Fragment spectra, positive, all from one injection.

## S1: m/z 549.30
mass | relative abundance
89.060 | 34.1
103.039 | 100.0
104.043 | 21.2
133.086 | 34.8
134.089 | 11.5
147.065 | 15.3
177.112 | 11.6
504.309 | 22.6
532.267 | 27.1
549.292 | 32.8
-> Fragments with one fitting formula: 133.086 C6H13O3+, 103.039 C4H7O3+, 89.060 C4H9O2+. Possible markers: 133.086 (polyethylene glycol unit), 89.060 (polyethylene glycol unit). Retention 3.3 min.

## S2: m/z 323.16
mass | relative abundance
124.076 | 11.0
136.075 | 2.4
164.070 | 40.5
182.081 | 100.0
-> Fragments with one fitting formula: 124.076 C7H10NO+. Retention 3.3 min.

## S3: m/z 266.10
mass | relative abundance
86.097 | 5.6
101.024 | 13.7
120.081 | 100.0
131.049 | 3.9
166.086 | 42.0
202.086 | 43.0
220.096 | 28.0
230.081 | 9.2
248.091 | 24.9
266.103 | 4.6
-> Fragments with one fitting formula: 120.081 C8H10N+, 101.024 C4H5O3+, 86.097 C5H12N+. Possible markers: 120.081 (phenylalanine immonium). Retention 3.3 min.

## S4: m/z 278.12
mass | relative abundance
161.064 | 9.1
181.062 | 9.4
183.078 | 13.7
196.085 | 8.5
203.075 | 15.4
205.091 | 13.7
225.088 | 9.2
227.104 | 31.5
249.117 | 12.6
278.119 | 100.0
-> No annotation. Retention 3.3 min.

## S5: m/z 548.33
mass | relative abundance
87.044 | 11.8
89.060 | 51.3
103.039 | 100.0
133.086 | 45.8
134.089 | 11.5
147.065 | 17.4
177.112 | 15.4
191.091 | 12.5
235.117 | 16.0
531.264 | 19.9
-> Fragments with one fitting formula: 133.086 C6H13O3+, 103.039 C4H7O3+, 89.060 C4H9O2+, 87.044 C4H7O2+. Possible markers: 133.086 (polyethylene glycol unit), 89.060 (polyethylene glycol unit). Retention 3.3 min.

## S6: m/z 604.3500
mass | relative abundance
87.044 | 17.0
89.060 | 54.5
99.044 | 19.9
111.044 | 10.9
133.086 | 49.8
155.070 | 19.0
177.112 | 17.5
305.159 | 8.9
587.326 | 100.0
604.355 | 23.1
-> Fragments with one fitting formula: 155.070 C8H11O3+, 133.086 C6H13O3+, 111.044 C6H7O2+, 99.044 C5H7O2+, 89.060 C4H9O2+, 87.044 C4H7O2+. Possible markers: 133.086 (polyethylene glycol unit), 89.060 (polyethylene glycol unit). Retention 3.3 min.

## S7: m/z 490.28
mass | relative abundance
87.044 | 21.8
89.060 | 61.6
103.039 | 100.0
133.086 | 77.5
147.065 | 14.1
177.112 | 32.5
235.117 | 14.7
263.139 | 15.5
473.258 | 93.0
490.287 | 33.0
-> Fragments with one fitting formula: 133.086 C6H13O3+, 103.039 C4H7O3+, 89.060 C4H9O2+, 87.044 C4H7O2+. Possible markers: 133.086 (polyethylene glycol unit), 89.060 (polyethylene glycol unit). Retention 3.3 min.

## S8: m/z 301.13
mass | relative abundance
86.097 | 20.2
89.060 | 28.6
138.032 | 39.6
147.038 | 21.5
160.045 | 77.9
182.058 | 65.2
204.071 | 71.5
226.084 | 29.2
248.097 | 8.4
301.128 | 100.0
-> Fragments with one fitting formula: 89.060 C4H9O2+, 86.097 C5H12N+. Possible markers: 89.060 (polyethylene glycol unit), 86.097 (leucine or isoleucine immonium). Retention 3.3 min.

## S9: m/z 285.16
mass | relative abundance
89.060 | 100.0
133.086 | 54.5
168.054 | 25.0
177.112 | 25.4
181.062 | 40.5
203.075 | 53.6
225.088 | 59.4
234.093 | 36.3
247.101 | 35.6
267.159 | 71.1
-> No annotation. Retention 3.3 min.

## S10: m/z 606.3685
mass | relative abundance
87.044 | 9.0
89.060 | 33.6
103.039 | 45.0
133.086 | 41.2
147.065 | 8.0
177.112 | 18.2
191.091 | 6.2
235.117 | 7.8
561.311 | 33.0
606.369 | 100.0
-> Fragments with one fitting formula: 133.086 C6H13O3+, 103.039 C4H7O3+, 89.060 C4H9O2+, 87.044 C4H7O2+. Possible markers: 133.086 (polyethylene glycol unit), 89.060 (polyethylene glycol unit). Retention 3.3 min.

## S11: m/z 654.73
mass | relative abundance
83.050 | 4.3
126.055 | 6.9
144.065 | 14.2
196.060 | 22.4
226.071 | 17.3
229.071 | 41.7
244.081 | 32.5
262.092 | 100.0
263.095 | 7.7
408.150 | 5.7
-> Fragments with one fitting formula: 144.065 C6H10NO3+, 126.055 C6H8NO2+. Retention 3.4 min.

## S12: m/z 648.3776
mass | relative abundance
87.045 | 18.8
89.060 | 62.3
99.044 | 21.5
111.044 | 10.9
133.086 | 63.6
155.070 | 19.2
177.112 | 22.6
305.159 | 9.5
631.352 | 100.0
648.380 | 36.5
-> Fragments with one fitting formula: 155.070 C8H11O3+, 133.086 C6H13O3+, 111.044 C6H7O2+, 99.044 C5H7O2+, 89.060 C4H9O2+, 87.045 C4H7O2+. Possible markers: 133.086 (polyethylene glycol unit), 89.060 (polyethylene glycol unit). Retention 3.4 min.

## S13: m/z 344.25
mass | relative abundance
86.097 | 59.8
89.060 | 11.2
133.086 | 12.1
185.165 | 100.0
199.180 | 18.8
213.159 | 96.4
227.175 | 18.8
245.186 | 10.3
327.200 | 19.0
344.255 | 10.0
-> Fragments with one fitting formula: 133.086 C6H13O3+, 89.060 C4H9O2+, 86.097 C5H12N+. Possible markers: 86.097 (leucine or isoleucine immonium). Retention 3.4 min.

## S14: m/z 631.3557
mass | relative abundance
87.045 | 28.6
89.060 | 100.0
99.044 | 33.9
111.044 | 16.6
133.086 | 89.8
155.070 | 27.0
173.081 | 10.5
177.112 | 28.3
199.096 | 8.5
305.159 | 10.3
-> Fragments with one fitting formula: 155.070 C8H11O3+, 133.086 C6H13O3+, 111.044 C6H7O2+, 99.044 C5H7O2+, 89.060 C4H9O2+, 87.045 C4H7O2+. Possible markers: 133.086 (polyethylene glycol unit), 89.060 (polyethylene glycol unit). Retention 3.4 min.

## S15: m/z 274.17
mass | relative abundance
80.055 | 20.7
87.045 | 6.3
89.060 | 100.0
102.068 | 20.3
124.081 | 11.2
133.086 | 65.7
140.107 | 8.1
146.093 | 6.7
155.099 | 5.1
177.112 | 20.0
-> Not annotated. Retention 3.4 min.

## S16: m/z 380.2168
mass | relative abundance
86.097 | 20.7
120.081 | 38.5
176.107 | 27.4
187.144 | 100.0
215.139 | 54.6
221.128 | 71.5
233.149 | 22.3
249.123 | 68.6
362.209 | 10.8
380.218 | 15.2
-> Fragments with one fitting formula: 120.081 C8H10N+, 86.097 C5H12N+. Possible markers: 120.081 (phenylalanine immonium), 86.097 (leucine or isoleucine immonium). Retention 3.4 min.

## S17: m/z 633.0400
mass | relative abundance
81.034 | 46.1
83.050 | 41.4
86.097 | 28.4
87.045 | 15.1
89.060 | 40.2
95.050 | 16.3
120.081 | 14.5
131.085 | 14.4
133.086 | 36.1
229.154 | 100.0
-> Fragments with one fitting formula: 133.086 C6H13O3+, 131.085 C10H11+, 120.081 C8H10N+, 95.050 C6H7O+, 89.060 C4H9O2+, 86.097 C5H12N+, 83.050 C5H7O+, 81.034 C5H5O+. Possible markers: 133.086 (polyethylene glycol unit), 89.060 (polyethylene glycol unit), 86.097 (leucine or isoleucine immonium). Retention 3.4 min.

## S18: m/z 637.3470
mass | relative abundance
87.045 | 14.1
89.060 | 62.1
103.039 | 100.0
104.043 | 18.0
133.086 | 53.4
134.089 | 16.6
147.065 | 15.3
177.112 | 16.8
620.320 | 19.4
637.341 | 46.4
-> Fragments with one fitting formula: 133.086 C6H13O3+, 103.039 C4H7O3+, 89.060 C4H9O2+, 87.045 C4H7O2+. Possible markers: 133.086 (polyethylene glycol unit), 89.060 (polyethylene glycol unit). Retention 3.5 min.

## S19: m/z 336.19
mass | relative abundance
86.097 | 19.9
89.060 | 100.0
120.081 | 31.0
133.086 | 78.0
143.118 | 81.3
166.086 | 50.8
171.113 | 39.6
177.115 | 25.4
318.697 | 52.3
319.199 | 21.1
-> Fragments with one fitting formula: 171.113 C8H15N2O2+, 143.118 C7H15N2O+, 133.086 C6H13O3+, 120.081 C8H10N+, 89.060 C4H9O2+, 86.097 C5H12N+. Possible markers: 133.086 (polyethylene glycol unit), 120.081 (phenylalanine immonium), 89.060 (polyethylene glycol unit). Retention 3.5 min.

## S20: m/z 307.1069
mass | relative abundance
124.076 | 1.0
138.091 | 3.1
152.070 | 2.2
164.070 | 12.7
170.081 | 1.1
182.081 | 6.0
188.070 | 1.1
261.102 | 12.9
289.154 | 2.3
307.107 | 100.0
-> Fragments with one fitting formula: 152.070 C8H10NO2+, 138.091 C8H12NO+, 124.076 C7H10NO+. Retention 3.5 min.

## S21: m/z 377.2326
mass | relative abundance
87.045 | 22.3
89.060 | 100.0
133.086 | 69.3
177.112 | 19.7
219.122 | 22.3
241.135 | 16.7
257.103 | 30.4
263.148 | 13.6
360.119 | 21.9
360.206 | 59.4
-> Fragments with one fitting formula: 133.086 C6H13O3+, 89.060 C4H9O2+, 87.045 C4H7O2+. Possible markers: 133.086 (polyethylene glycol unit), 89.060 (polyethylene glycol unit). Retention 3.5 min.

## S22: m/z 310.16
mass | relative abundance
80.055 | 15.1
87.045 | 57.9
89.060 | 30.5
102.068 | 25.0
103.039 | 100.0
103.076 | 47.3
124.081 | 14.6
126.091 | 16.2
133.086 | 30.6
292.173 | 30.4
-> Fragments with one fitting formula: 133.086 C6H13O3+, 126.091 C7H12NO+, 103.076 C5H11O2+, 103.039 C4H7O3+, 89.060 C4H9O2+, 87.045 C4H7O2+. Possible markers: 133.086 (polyethylene glycol unit), 89.060 (polyethylene glycol unit). Retention 3.5 min.

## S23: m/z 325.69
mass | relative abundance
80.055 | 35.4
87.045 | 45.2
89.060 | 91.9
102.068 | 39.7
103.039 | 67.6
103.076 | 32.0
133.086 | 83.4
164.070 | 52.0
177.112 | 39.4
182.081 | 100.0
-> Fragments with one fitting formula: 103.076 C5H11O2+, 103.039 C4H7O3+, 89.060 C4H9O2+, 87.045 C4H7O2+. Possible markers: 89.060 (polyethylene glycol unit). Retention 3.5 min.

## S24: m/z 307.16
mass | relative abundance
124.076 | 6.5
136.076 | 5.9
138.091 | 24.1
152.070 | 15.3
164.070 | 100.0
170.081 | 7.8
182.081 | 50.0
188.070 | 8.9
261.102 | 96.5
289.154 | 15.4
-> Fragments with one fitting formula: 138.091 C8H12NO+, 136.076 C8H10NO+, 124.076 C7H10NO+. Retention 3.5 min.

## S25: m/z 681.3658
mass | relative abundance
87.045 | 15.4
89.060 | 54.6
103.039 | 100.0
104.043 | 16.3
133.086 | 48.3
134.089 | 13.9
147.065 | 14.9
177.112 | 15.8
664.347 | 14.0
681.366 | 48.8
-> Fragments with one fitting formula: 133.086 C6H13O3+, 103.039 C4H7O3+, 89.060 C4H9O2+, 87.045 C4H7O2+. Possible markers: 133.086 (polyethylene glycol unit), 89.060 (polyethylene glycol unit). Retention 3.5 min.

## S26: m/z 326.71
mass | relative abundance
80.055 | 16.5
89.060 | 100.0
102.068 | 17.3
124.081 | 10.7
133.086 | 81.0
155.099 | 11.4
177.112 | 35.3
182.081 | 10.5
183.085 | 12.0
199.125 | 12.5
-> Fragments with one fitting formula: 89.060 C4H9O2+. Possible markers: 89.060 (polyethylene glycol unit). Retention 3.5 min.

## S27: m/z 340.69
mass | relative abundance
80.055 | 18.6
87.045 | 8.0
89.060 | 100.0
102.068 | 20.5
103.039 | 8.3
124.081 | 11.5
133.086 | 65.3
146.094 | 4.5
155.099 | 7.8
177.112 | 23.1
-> Fragments with one fitting formula: 133.086 C6H13O3+, 103.039 C4H7O3+, 89.060 C4H9O2+, 87.045 C4H7O2+. Possible markers: 133.086 (polyethylene glycol unit), 89.060 (polyethylene glycol unit). Retention 3.6 min.

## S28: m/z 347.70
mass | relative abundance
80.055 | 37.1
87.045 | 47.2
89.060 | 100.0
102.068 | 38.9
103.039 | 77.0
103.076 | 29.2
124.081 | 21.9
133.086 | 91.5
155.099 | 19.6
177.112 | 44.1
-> Fragments with one fitting formula: 133.086 C6H13O3+, 103.076 C5H11O2+, 103.039 C4H7O3+, 89.060 C4H9O2+, 87.045 C4H7O2+. Possible markers: 133.086 (polyethylene glycol unit), 89.060 (polyethylene glycol unit). Retention 3.6 min.

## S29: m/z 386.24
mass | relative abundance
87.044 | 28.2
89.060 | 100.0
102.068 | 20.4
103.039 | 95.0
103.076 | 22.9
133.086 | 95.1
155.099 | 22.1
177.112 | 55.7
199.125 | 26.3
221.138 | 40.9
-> Fragments with one fitting formula: 133.086 C6H13O3+, 103.076 C5H11O2+, 103.039 C4H7O3+, 89.060 C4H9O2+, 87.044 C4H7O2+. Possible markers: 133.086 (polyethylene glycol unit), 89.060 (polyethylene glycol unit). Retention 3.6 min.

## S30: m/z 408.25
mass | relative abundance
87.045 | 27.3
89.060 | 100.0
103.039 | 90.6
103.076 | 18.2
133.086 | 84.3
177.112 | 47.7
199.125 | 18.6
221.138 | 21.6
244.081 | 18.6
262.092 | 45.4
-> Fragments with one fitting formula: 133.086 C6H13O3+, 103.076 C5H11O2+, 103.039 C4H7O3+, 89.060 C4H9O2+, 87.045 C4H7O2+. Possible markers: 133.086 (polyethylene glycol unit), 89.060 (polyethylene glycol unit). Retention 3.7 min.

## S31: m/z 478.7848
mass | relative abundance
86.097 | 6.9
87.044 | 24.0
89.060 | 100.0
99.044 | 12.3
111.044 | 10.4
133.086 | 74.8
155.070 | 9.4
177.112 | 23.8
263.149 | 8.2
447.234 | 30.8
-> Fragments with one fitting formula: 155.070 C8H11O3+, 133.086 C6H13O3+, 111.044 C6H7O2+, 99.044 C5H7O2+, 89.060 C4H9O2+, 87.044 C4H7O2+, 86.097 C5H12N+. Possible markers: 133.086 (polyethylene glycol unit), 89.060 (polyethylene glycol unit). Retention 3.8 min.

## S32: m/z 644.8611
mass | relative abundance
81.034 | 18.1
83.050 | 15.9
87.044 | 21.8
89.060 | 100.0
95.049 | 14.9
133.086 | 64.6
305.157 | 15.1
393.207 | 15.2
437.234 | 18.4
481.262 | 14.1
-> Fragments with one fitting formula: 133.086 C6H13O3+, 95.049 C6H7O+, 89.060 C4H9O2+, 87.044 C4H7O2+, 83.050 C5H7O+, 81.034 C5H5O+. Possible markers: 133.086 (polyethylene glycol unit), 89.060 (polyethylene glycol unit). Retention 3.8 min.

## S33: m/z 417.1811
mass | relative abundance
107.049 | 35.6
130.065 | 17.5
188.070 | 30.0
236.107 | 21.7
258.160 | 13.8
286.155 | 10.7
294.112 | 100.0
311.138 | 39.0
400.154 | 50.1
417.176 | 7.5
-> Fragments with one fitting formula: 130.065 C9H8N+, 107.049 C7H7O+. Possible markers: 130.065 (indole methylene). Retention 3.8 min.

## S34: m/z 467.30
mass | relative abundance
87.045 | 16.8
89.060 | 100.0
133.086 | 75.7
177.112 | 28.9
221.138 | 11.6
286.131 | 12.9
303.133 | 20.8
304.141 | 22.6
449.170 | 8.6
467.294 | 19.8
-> Fragments with one fitting formula: 133.086 C6H13O3+, 89.060 C4H9O2+, 87.045 C4H7O2+. Possible markers: 133.086 (polyethylene glycol unit), 89.060 (polyethylene glycol unit). Retention 3.9 min.

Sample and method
Organism: Homo sapiens
MS platform: Q Exactive
Sample metadata: material: feces; method: Q Exactive
Dataset: AMG SeedGrant
Keywords: fecal, American gut, uk gut
